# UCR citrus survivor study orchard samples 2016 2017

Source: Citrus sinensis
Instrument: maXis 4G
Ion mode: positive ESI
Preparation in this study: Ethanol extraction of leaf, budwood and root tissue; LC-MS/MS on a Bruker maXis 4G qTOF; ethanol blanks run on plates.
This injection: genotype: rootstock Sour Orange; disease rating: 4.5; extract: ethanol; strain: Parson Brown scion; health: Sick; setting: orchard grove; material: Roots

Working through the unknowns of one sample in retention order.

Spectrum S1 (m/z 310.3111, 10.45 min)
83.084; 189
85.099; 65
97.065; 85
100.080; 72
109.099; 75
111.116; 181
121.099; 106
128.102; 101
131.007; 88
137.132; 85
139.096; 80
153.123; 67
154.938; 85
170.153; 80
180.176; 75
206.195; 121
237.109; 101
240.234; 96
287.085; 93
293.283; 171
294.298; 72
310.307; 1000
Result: Likely the lipid FA 20:1 amide (C20H39NO, [M+H]+).

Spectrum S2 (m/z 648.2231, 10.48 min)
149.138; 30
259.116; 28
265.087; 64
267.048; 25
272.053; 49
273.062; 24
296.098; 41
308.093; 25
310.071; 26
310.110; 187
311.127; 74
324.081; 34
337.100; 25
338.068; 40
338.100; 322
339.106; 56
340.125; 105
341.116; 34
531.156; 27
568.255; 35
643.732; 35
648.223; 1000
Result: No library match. Formula candidates: C38H34NO9+ (88% of fragment height). Losses from the precursor: HPO3 to 568.255. Low-mass fragments fit 149.138 C5H17N4O+.

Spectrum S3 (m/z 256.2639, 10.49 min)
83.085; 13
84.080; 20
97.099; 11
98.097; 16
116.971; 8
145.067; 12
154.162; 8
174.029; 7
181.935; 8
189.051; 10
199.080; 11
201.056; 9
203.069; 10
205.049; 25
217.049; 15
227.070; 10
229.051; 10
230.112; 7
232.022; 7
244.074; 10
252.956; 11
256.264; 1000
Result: Ion formula probably C16H34NO+.

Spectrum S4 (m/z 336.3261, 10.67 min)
81.069; 82 = C6H9+
82.946; 85
97.101; 275 = C7H13+
123.116; 88 = C9H15+
151.108; 102
156.142; 92
170.154; 99 = C10H20NO+
175.147; 102 = C13H19+
204.945; 116
210.188; 88
226.084; 116
226.218; 99 = C14H28NO+
255.250; 99
258.899; 116
291.849; 116
301.293; 153
306.866; 126
310.857; 99
319.300; 979 = C22H39O+
320.299; 224
324.057; 85
336.327; 1000 = C22H42NO+ (precursor)
Result: Ion formula probably C22H42NO+. Estimated probability 0.67.

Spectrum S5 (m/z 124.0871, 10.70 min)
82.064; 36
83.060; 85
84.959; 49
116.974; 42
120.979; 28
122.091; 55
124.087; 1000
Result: Ion formula probably C6H10N3+.

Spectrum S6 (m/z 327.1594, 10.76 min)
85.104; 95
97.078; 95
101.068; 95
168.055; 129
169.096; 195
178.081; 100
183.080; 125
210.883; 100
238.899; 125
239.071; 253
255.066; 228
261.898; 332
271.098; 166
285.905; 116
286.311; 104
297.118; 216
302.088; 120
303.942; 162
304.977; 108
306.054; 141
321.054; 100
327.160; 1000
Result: Ion formula probably C20H23O4+.

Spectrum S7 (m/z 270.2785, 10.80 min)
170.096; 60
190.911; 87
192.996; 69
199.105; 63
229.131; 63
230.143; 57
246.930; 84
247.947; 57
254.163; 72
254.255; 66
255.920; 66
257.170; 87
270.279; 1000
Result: Composition C17H36NO+; not identified further. A better scan would help confirm this.

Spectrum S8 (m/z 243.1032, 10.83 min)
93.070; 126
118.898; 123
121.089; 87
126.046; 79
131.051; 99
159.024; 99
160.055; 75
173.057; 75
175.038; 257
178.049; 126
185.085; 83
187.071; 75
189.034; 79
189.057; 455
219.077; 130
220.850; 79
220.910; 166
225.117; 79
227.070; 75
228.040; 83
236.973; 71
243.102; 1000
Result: Composition C15H15O3+; not identified further. A better scan would help confirm this.
